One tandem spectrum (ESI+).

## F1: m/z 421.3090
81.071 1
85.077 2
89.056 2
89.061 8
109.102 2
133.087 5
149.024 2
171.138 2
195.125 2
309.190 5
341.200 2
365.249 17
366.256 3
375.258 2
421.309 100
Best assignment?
Mass differences fit C4H8 to 365.249. Small ions: 171.138 C10H19O2+, 109.102 C8H13+. Observed at 6.6 min.

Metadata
Source given for the study: environmental samples
Acquired on: Q-Exactive
Preparation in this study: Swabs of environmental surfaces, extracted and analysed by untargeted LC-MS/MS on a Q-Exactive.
Sample metadata: setting: human habitat; material: environmental swab
Study: MS Human Habitat Group 2
Tags: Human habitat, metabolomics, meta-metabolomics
